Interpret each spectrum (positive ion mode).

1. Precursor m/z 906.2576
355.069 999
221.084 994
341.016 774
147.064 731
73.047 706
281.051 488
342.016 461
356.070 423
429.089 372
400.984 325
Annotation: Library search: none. No formula scored well. Elutes at 796 s.

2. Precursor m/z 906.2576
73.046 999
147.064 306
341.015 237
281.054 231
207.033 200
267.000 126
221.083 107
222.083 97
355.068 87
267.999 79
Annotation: Likely siloxane background ion. Confidence 0.95. Elutes at 796 s.

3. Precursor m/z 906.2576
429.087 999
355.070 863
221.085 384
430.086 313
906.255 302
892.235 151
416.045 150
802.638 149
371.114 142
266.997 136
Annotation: Likely siloxane background ion. This scan alone may not settle the call. Confidence 0.93. Elutes at 789 s.

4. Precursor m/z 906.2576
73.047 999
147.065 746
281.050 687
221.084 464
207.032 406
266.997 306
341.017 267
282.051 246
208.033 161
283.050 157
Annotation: Likely siloxane background ion. Confidence 0.95. Elutes at 794 s.

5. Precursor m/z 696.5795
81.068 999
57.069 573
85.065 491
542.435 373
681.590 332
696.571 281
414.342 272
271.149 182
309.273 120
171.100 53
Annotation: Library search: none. No formula scored well. Small ions: 85.065 C5H9O+, 57.069 C4H9+. Elutes at 790 s.

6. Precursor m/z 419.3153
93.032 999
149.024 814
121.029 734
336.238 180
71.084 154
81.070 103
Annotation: Composition C26H43O4+; not identified further. Class: Benzene and substituted derivatives. Confidence 1.00. Elutes at 789 s.
Peak formulas, by exact mass: 81.070: C6H9+; 121.029: C7H5O2+; 149.024: C8H5O3+

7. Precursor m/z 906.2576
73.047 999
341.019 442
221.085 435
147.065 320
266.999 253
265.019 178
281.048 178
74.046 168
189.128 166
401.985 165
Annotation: Likely siloxane background ion. Confidence 0.95. Elutes at 790 s.

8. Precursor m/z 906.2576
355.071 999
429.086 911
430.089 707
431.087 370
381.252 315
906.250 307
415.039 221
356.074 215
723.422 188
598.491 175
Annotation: Likely siloxane background ion. This scan alone may not settle the call. Confidence 0.93. Elutes at 790 s.

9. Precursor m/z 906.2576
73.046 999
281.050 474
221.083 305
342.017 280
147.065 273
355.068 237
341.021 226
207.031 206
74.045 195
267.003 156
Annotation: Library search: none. No formula scored well. Elutes at 791 s.

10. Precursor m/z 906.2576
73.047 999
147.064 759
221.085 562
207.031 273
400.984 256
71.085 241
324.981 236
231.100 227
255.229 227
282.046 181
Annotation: Likely siloxane background ion. Confidence 0.95. Elutes at 789 s.

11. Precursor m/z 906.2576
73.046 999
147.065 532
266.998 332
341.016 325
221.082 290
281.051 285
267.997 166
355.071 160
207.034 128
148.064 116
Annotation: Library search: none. No formula scored well. Elutes at 793 s.

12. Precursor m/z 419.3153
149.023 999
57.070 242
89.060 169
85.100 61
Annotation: Likely formula C26H42O4 ([M+H]+, ion C26H43O4+). Confidence 0.75. Elutes at 791 s.
Peak formulas, by exact mass: 57.070: C4H9+; 149.023: C8H5O3+
Structure candidates for C26H42O4 [M+H]+, most likely first: Diisononyl phthalate, CC(C)CCCCCCOC(=O)c1ccccc1C(=O)OCCCCCCC(C)C 0.32; Dinonyl phthalate, CCCCCCCCCOC(=O)c1ccccc1C(=O)OCCCCCCCCC 0.06; Octyl decyl phthalate, CCCCCCCCCCOC(=O)c1ccccc1C(=O)OCCCCCCCC 0.03; other 0.59

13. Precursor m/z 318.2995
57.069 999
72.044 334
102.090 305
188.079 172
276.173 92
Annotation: Best ion formula, uncertain: C18H40NO3+. Confidence 0.89. Elutes at 789 s.
Peak formulas, by exact mass: 57.069: C4H9+; 72.044: C3H6NO+
Structure candidates for C18H36O3 [M+NH4]+, most likely first: 2-hydroxyoctadecanoate, CCCCCCCCCCCCCCCCC(O)C(=O)O 0.10; other 0.90

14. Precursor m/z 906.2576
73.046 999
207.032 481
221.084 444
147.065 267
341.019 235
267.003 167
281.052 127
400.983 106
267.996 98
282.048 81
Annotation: Likely siloxane background ion. Confidence 0.95. Elutes at 795 s.

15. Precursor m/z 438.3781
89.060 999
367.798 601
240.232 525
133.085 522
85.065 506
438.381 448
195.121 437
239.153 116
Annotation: Composition C23H52NO6+; not identified further. This scan alone may not settle the call. Confidence 0.94. Elutes at 795 s.
Peak formulas, by exact mass: 85.065: C5H9O+; 240.232: C15H30NO+; 438.381: C23H52NO6+ (precursor)

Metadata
Source: Tunicata
Mass spectrometer: 6545 Q-TOF LC/MS
Preparation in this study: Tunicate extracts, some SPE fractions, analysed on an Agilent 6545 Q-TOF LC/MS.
Method: Agilent 6545 Q-TOF LC/MS
Material: tunicate
Study: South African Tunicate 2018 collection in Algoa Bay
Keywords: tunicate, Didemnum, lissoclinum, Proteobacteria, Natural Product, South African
